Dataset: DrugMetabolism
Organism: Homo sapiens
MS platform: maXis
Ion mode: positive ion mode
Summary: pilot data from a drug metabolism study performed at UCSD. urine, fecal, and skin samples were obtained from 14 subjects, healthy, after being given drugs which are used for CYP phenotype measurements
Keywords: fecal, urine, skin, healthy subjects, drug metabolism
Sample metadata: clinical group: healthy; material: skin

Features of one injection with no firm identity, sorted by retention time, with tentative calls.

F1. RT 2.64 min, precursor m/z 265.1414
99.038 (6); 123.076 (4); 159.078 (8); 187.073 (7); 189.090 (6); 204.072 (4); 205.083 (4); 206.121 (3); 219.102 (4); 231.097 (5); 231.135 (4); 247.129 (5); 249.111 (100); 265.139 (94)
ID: Ranked ion formulas (unconfirmed): C15H21O4+ (59% of fragment height); C13H22NaO4+ (66% of fragment height). Under C15H21O4+: main product ions: 249.111 C14H17O4+, 247.129 C15H19O3+, 205.083 C12H13O3+, 189.090 C12H13O2+, 187.073 C12H11O2+.

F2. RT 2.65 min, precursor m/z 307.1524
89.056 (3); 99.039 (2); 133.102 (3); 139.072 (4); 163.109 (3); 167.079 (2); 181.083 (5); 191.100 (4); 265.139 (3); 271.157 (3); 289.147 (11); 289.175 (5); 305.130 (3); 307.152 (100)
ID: Ion formula probably C17H23O5+. This scan alone may not settle the call.

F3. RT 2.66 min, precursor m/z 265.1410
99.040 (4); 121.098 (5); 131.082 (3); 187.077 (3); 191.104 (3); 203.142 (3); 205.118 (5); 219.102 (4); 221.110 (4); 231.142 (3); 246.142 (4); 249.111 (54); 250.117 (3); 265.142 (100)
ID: Composition C15H21O4+; not identified further. This scan alone may not settle the call.
Possible structures for C15H20O4 [M+H]+ (probability): Michelenolide, C=C1C(=O)OC2C1CCC1(C)OC1CCC1(C)OC21 15% | 11,13-Dehydroeriolin, C=C1C(=O)OC2CC3(C)OC3CCC3(C)OC3CC12 5% | none of these 80%
Fragment ions: 191.104 C12H15O2+ loss of C3H6O2 | 203.142 C14H19O+ loss of CH2O3 | 219.102 C13H15O3+ loss of C2H6O | 249.111 C14H17O4+ loss of CH4 | 265.142 C15H21O4+ (precursor)

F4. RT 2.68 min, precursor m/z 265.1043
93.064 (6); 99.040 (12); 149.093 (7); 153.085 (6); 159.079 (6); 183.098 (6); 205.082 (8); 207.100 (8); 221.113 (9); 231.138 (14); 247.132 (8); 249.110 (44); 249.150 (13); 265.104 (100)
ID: Ion formula probably C12H18NaO5+.

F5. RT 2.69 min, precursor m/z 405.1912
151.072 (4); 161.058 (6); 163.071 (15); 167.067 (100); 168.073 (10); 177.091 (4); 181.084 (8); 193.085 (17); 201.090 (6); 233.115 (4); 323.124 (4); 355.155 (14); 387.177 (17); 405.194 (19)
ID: Composition C22H29O7+; not identified further. This scan alone may not settle the call. Much of the strong signal is not assigned to this ion.

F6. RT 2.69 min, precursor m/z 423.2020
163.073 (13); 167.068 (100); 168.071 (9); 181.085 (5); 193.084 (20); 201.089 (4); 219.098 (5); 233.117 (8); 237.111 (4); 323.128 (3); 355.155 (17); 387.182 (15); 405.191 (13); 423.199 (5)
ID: Composition C22H31O8+; not identified further. Much of the strong signal is not assigned to this ion.

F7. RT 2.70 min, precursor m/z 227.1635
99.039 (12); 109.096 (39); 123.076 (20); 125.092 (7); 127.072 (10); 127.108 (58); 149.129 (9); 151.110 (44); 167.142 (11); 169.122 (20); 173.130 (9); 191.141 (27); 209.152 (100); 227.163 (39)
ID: C13H23O3+; most likely C13H22O3 as [M+H]+. No structure assigned. This scan alone may not settle the call.
Fragment ions: 151.110 C10H15O+ loss of C3H8O2 | 167.142 C11H19O+ loss of C2H4O2 | 169.122 C10H17O2+ loss of C3H6O | 173.130 C13H17+ loss of 3 H2O | 191.141 C13H19O+ loss of 2 H2O | 209.152 C13H21O2+ loss of H2O | 227.163 C13H23O3+ (precursor)

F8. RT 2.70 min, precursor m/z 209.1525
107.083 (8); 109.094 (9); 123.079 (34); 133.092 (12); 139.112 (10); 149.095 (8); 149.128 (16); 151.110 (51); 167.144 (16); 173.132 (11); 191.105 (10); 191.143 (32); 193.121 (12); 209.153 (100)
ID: Ion formula probably C13H21O2+.
Possible structures for C13H20O2 [M+H]+ (probability): CC(=O)C=CC12OC1(C)CCCC2(C)C 30% | Nectriatone C, CC(=O)C=CC1(C)C(C)CCC(=O)C1C 5% | 2,6,6-trimethyl-10-methylidene-1-oxaspiro[4.5]decan-9-one, C=C1C(=O)CCC(C)(C)C12CCC(C)O2 5% | none of these 60%
Fragment ions: 107.083 C8H11+ | 123.079 C8H11O+ loss of C5H10O | 139.112 C9H15O+ loss of C4H6O | 149.095 C10H13O+ loss of C3H8O | 151.110 C10H15O+ loss of C3H6O | 173.132 C13H17+ loss of 2 H2O | 191.143 C13H19O+ loss of H2O | 193.121 C12H17O2+ loss of CH4 | 209.153 C13H21O2+ (precursor)
